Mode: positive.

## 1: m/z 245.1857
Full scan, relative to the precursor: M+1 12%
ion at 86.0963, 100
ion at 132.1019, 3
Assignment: Tentatively H-Leu-Ile-OH, CCC(C)C(NC(=O)C(N)CC(C)C)C(=O)O or a related isomer (C12H24N2O3, [M+H]+). Class: Carboxylic acids and derivatives. Elutes at 2.4 min. CE 50.
Fragment ions: 86.0963: C5H12N+ loss of C7H13NO3
Structure candidates for C12H24N2O3 [M+H]+, most likely first: 6% Isoleucylisoleucine, CCC(C)C(N)C(=O)NC(C(=O)O)C(C)CC | 5% Leucylleucine, CC(C)CC(N)C(=O)NC(CC(C)C)C(=O)O | 5% H-Leu-Ile-OH, CCC(C)C(NC(=O)C(N)CC(C)C)C(=O)O | 4% H-Ile-Leu-OH, CCC(C)C(N)C(=O)NC(CC(C)C)C(=O)O | 80% something else

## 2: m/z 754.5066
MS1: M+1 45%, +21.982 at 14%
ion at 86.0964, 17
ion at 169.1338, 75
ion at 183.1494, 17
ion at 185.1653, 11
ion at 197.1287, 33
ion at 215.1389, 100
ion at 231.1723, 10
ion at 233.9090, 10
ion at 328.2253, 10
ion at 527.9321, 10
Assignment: Tentative composition C37H68N7O9+. Elutes at 2.4 min. CE 50.
Fragment ions: 86.0964: C5H12N+ | 169.1338: C9H17N2O+ | 183.1494: C10H19N2O+ | 185.1653: C10H21N2O+ | 197.1287: C10H17N2O2+ | 215.1389: C10H19N2O3+ | 328.2253: C19H28N4O+•

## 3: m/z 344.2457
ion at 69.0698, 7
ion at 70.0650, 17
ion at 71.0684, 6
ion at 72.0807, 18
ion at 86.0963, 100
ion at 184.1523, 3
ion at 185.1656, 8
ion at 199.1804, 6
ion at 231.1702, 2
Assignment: Fragments with one fitting formula: 86.0963 C5H12N+, 72.0807 C4H10N+, 70.0650 C4H8N+, 69.0698 C5H9+. Often a marker: 86.0963 (leucine or isoleucine immonium), 70.0650 (proline immonium); isomers are possible. The spectrum may be mixed. Elutes at 2.2 min. CE 50.

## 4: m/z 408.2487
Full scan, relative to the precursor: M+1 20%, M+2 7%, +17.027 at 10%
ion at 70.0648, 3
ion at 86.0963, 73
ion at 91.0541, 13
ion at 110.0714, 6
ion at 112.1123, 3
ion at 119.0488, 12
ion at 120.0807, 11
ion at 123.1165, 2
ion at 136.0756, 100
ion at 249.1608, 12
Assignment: Tentatively Neurotensin 11-13, CCC(C)C(NC(=O)C(N)Cc1ccc(O)cc1)C(=O)NC(CC(C)C)C(=O)O or a related isomer (C21H33N3O5, [M+H]+). Elutes at 2.3 min. CE 50.
Fragment ions: 86.0963: C5H12N+ | 91.0541: C7H7+ | 110.0714: C5H8N3+ | 119.0488: C8H7O+ | 120.0807: C8H10N+ | 136.0756: C8H10NO+
Structure candidates for C21H33N3O5 [M+H]+, most likely first: 19% Tyr-Leu-Leu, CC(C)CC(NC(=O)C(CC(C)C)NC(=O)C(N)Cc1ccc(O)cc1)C(=O)O | 12% Neurotensin 11-13, CCC(C)C(NC(=O)C(N)Cc1ccc(O)cc1)C(=O)NC(CC(C)C)C(=O)O | 5% Tyr-Leu-Ile, CCC(C)C(NC(=O)C(CC(C)C)NC(=O)C(N)Cc1ccc(O)cc1)C(=O)O | 64% something else

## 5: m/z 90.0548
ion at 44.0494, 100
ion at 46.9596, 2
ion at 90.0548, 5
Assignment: Ion formula C3H8NO2+; adduct and structure open. This scan alone may not settle the call. Elutes at 2.2 min. CE 50.
Fragment ions: 44.0494: C2H6N+ loss of CH2O2 | 90.0548: C3H8NO2+ precursor
Structure candidates for C3H7NO2 [M+H]+, most likely first: 23% Alanine, CC(N)C(=O)O | 3% Sarcosine, CNCC(=O)O | 3% beta-Alanine, NCCC(=O)O | 71% something else

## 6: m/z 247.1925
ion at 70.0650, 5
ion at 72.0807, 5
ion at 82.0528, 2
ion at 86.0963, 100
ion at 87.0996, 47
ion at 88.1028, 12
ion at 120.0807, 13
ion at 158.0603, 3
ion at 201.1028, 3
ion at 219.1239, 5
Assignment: Tentatively H-Leu-Ile-OH, CCC(C)C(NC(=O)C(N)CC(C)C)C(=O)O or a related isomer (C12H24N2O3, [M+H]+). The selected precursor is its M+2 isotope peak. The spectrum may be mixed. Elutes at 2.4 min. CE 50.

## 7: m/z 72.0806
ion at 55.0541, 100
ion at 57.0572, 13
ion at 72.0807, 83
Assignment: Ion formula C4H10N+; adduct and structure open. May be an in-source fragment. Elutes at 2.4 min. CE 50.
Fragment ions: 55.0541: C4H7+ loss of NH3 | 72.0807: C4H10N+ precursor

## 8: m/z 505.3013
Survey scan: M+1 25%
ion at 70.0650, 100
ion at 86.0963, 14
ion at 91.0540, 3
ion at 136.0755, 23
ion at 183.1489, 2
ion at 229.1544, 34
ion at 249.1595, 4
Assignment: Tentatively CCC(C)C(NC(=O)C1CCCN1C(=O)C(NC(=O)C(N)Cc1ccc(O)cc1)C(C)CC)C(=O)O or a related isomer (C26H40N4O6, [M+H]+). Elutes at 2.4 min. CE 50.
Fragment ions: 70.0650: C4H8N+ | 86.0963: C5H12N+ | 136.0755: C8H10NO+ | 229.1544: C11H21N2O3+

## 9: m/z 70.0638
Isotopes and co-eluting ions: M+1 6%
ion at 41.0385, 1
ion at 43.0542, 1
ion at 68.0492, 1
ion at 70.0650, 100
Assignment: Tentative composition C4H8N+. Elutes at 2.5 min. CE 50.
Fragment ions: 41.0385: C3H5+ loss of CH3N | 43.0542: C3H7+ loss of HCN | 70.0650: C4H8N+ precursor

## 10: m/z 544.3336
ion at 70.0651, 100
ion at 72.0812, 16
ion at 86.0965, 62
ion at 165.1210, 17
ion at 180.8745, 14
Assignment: Fragments with one fitting formula: 86.0965 C5H12N+, 70.0651 C4H8N+. Often a marker: 86.0965 (leucine or isoleucine immonium), 70.0651 (proline immonium); isomers are possible. The spectrum may be mixed. Elutes at 2.4 min. CE 50.

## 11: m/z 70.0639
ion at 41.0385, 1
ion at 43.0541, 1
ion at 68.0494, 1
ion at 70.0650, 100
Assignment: Tentative composition C4H8N+. Elutes at 2.2 min. CE 50.
Fragment ions: 41.0385: C3H5+ loss of CH3N | 43.0541: C3H7+ loss of HCN | 70.0650: C4H8N+ precursor

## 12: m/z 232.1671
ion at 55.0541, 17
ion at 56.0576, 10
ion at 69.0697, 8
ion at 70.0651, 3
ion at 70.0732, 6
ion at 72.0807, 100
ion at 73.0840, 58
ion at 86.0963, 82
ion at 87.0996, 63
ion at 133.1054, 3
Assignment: Fragments with one fitting formula: 86.0963 C5H12N+, 72.0807 C4H10N+, 69.0697 C5H9+, 55.0541 C4H7+. Often a marker: 86.0963 (leucine or isoleucine immonium); isomers are possible. The spectrum may be mixed. Elutes at 2.3 min. CE 50.

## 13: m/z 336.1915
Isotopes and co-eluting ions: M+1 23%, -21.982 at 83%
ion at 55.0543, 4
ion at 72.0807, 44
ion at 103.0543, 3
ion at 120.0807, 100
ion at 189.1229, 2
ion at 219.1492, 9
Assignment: Ion C17H26N3O4+, likely [M+H]+ of C17H25N3O4; structure open. Elutes at 2.2 min. CE 50.
Fragment ions: 72.0807: C4H10N+ | 120.0807: C8H10N+ | 219.1492: C13H19N2O+ loss of C4H7NO3
Structure candidates for C17H25N3O4 [M+H]+, most likely first: 30% Phe-Val-Ala, CC(NC(=O)C(NC(=O)C(N)Cc1ccccc1)C(C)C)C(=O)O | 9% Val-Phe-Ala, CC(NC(=O)C(Cc1ccccc1)NC(=O)C(N)C(C)C)C(=O)O | 4% Val-Ala-Phe, CC(NC(=O)C(N)C(C)C)C(=O)NC(Cc1ccccc1)C(=O)O | 57% something else

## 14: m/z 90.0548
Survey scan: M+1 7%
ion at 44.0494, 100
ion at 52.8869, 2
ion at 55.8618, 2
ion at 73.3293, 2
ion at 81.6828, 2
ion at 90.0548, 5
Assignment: Ion formula C3H8NO2+; adduct and structure open. This scan alone may not settle the call. Elutes at 2.3 min. CE 50.
Fragment ions: 44.0494: C2H6N+ loss of CH2O2 | 90.0548: C3H8NO2+ precursor
Structure candidates for C3H7NO2 [M+H]+, most likely first: 23% Sarcosine, CNCC(=O)O | 4% beta-Alanine, NCCC(=O)O | 73% something else

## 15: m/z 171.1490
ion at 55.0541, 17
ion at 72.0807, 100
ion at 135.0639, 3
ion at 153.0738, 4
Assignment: Ion C9H19N2O+, likely [M+H]+ of C9H18N2O; structure open. Class: Carboxylic acids and derivatives. Elutes at 2.2 min. CE 50.
Fragment ions: 55.0541: C4H7+ loss of C5H12N2O | 72.0807: C4H10N+ loss of C5H9NO
Structure candidates for C9H18N2O [M+H]+, most likely first: 27% CC(C)C(N)C(=O)N1CCCC1 | 73% something else

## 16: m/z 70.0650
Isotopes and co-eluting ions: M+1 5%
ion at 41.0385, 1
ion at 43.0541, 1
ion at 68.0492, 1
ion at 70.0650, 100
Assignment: Ion formula C4H8N+; adduct and structure open. Elutes at 2.4 min. CE 50.
Fragment ions: 41.0385: C3H5+ loss of CH3N | 43.0541: C3H7+ loss of HCN | 70.0650: C4H8N+ precursor

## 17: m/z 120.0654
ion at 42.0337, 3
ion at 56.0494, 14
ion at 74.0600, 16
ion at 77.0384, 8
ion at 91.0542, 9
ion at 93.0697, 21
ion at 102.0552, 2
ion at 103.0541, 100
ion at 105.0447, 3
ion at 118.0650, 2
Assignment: Ion formula C4H10NO3+; adduct and structure open. The spectrum may be mixed. Elutes at 2.3 min. CE 50.

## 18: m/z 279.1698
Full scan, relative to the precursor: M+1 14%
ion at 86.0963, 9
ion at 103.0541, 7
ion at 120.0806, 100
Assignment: Tentatively H-Phe-Leu-OH, CC(C)CC(NC(=O)C(N)Cc1ccccc1)C(=O)O or a related isomer (C15H22N2O3, [M+H]+). Class: Carboxylic acids and derivatives. Elutes at 2.3 min. CE 50.
Fragment ions: 86.0963: C5H12N+ loss of C10H11NO3 | 103.0541: C8H7+ loss of C7H16N2O3 | 120.0806: C8H10N+ loss of C7H13NO3

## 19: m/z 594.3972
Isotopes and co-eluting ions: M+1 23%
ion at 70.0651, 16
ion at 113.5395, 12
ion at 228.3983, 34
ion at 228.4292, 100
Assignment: Tentative composition C29H52N7O6+. This scan alone may not settle the call. Some main peaks are unassigned, so the spectrum may be mixed. Elutes at 2.2 min. CE 50.

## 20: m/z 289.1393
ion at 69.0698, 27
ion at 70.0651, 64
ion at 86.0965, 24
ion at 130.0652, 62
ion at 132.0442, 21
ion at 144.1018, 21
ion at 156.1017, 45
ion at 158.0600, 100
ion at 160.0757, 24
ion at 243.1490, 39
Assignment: Fragments with one fitting formula: 156.1017 C8H14NO2+, 144.1018 C7H14NO2+, 86.0965 C5H12N+, 70.0651 C4H8N+, 69.0698 C5H9+. Often a marker: 86.0965 (leucine or isoleucine immonium), 70.0651 (proline immonium); isomers are possible. The spectrum may be mixed. Elutes at 2.3 min. CE 50.

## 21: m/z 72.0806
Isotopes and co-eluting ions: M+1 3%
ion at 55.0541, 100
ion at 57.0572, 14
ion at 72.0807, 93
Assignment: Ion formula C4H10N+; adduct and structure open. May be an in-source fragment. Elutes at 2.3 min. CE 50.
Fragment ions: 55.0541: C4H7+ loss of NH3 | 72.0807: C4H10N+ precursor

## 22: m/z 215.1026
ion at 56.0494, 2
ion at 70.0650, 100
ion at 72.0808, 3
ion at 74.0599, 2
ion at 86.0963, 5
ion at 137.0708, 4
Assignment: Ion C9H15N2O4+, likely [M+H]+ of C9H14N2O4; structure open. Class: Carboxylic acids and derivatives. The spectrum may be mixed. Elutes at 2.3 min. CE 50.
Fragment ions: 70.0650: C4H8N+ loss of C5H7NO4 | 86.0963: C5H12N+ loss of C4H3NO4

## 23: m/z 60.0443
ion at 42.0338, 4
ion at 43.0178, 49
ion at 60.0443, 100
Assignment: Ion formula C2H6NO+; adduct and structure open. Elutes at 2.4 min. CE 50.
Fragment ions: 42.0338: C2H4N+ loss of H2O | 43.0178: C2H3O+ loss of NH3 | 60.0443: C2H6NO+ precursor

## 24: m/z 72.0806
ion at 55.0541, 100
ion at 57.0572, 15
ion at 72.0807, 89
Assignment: Ion formula C4H10N+; adduct and structure open. Elutes at 2.2 min. CE 50.
Fragment ions: 55.0541: C4H7+ loss of NH3 | 72.0807: C4H10N+ precursor

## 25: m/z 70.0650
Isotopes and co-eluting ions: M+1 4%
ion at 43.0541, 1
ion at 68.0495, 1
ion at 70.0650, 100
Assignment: Ion formula C4H8N+; adduct and structure open. Elutes at 2.3 min. CE 50.
Fragment ions: 43.0541: C3H7+ loss of HCN | 70.0650: C4H8N+ precursor

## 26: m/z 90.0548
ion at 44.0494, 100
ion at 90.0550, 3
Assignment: Ion C3H8NO2+, likely [M+H]+ of C3H7NO2; structure open. Elutes at 2.4 min. CE 50.
Fragment ions: 44.0494: C2H6N+ loss of CH2O2 | 90.0550: C3H8NO2+ precursor
Structure candidates for C3H7NO2 [M+H]+, most likely first: 34% Alanine, CC(N)C(=O)O | 4% beta-Alanine, NCCC(=O)O | 3% Sarcosine, CNCC(=O)O | 59% something else

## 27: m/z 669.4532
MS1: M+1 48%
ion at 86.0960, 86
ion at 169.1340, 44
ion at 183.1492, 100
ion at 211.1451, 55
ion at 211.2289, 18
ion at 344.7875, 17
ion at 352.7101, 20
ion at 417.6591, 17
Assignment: Tentative composition C33H61N6O8+. Elutes at 2.3 min. CE 50.
Fragment ions: 86.0960: C5H12N+ | 169.1340: C9H17N2O+ | 183.1492: C10H19N2O+

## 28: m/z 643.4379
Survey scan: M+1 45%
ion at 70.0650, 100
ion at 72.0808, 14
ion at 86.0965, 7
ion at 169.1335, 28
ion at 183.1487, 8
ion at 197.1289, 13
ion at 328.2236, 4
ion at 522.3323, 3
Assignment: Tentative composition C31H59N6O8+. Elutes at 2.4 min. CE 50.
Fragment ions: 70.0650: C4H8N+ | 72.0808: C4H10N+ | 86.0965: C5H12N+ | 169.1335: C9H17N2O+ | 183.1487: C10H19N2O+ | 197.1289: C10H17N2O2+ | 328.2236: C16H30N3O4+

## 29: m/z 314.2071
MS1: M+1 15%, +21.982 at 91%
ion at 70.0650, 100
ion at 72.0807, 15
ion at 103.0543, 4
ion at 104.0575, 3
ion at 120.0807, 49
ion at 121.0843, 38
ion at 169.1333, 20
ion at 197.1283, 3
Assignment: Tentatively Pro-Val-Val, CC(C)C(NC(=O)C(NC(=O)C1CCCN1)C(C)C)C(=O)O or a related isomer (C15H27N3O4, [M+H]+). Elutes at 2.4 min. CE 50.
Fragment ions: 70.0650: C4H8N+ | 72.0807: C4H10N+ | 120.0807: C8H10N+ loss of C7H18N2O4 | 169.1333: C9H17N2O+ loss of C6H11NO3
Structure candidates for C15H27N3O4 [M+H]+, most likely first: 65% Pro-Val-Val, CC(C)C(NC(=O)C(NC(=O)C1CCCN1)C(C)C)C(=O)O | 35% something else

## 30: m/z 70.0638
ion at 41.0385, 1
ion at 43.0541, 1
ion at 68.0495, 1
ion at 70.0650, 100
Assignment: Tentative composition C4H8N+. Elutes at 2.3 min. CE 50.
Fragment ions: 41.0385: C3H5+ loss of CH3N | 43.0541: C3H7+ loss of HCN | 70.0650: C4H8N+ precursor

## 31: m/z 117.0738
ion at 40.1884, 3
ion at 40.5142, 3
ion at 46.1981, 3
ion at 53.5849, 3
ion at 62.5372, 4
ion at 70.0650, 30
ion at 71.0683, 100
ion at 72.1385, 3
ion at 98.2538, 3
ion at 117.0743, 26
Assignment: Ion formula C5H10NO2+; adduct and structure open. The selected precursor is its M+1 isotope peak. Elutes at 2.4 min. CE 50.

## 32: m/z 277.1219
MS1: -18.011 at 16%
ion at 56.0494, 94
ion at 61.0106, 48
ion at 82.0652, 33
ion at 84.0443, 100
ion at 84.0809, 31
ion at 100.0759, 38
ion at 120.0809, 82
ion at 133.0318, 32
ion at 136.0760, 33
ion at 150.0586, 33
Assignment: Tentative composition C11H21N2O4S+. Class: Carboxylic acids and derivatives. Elutes at 2.2 min. CE 50.
Fragment ions: 56.0494: C3H6N+ | 61.0106: C2H5S+ | 82.0652: C5H8N+ loss of C6H13NO4S | 84.0443: C4H6NO+ loss of C7H15NO3S | 84.0809: C5H10N+ loss of C6H11NO4S | 100.0759: C5H10NO+ loss of C6H11NO3S | 120.0809: C8H10N+ loss of C3H11NO4S | 133.0318: C5H9O2S+ loss of C6H12N2O2 | 136.0760: C8H10NO+ loss of C3H11NO3S | 150.0586: C5H12NO2S+ loss of C6H9NO2
Structure candidates for C11H20N2O4S [M+H]+, most likely first: 11% CCC(=O)NC(C)C(=O)NC(CCSC)C(=O)O | 4% CCC(NC(C)=O)C(=O)NC(CCSC)C(=O)O (in silico) | 85% something else

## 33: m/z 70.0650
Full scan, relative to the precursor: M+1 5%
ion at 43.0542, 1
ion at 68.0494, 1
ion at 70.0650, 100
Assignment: Ion formula C4H8N+; adduct and structure open. Elutes at 2.2 min. CE 50.
Fragment ions: 43.0542: C3H7+ loss of HCN | 70.0650: C4H8N+ precursor

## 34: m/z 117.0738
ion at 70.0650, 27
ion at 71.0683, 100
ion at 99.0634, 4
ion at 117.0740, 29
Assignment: Ion formula C5H10NO2+; adduct and structure open. The selected precursor is its M+1 isotope peak. Elutes at 2.2 min. CE 50.

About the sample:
Source: Escherichia coli
Acquired on: Thermo Orbitrap Exploris 240
This injection: strain: clinical isolate; material: culture supernatant; treatment: untreated growth control; time: 2 h
Dataset: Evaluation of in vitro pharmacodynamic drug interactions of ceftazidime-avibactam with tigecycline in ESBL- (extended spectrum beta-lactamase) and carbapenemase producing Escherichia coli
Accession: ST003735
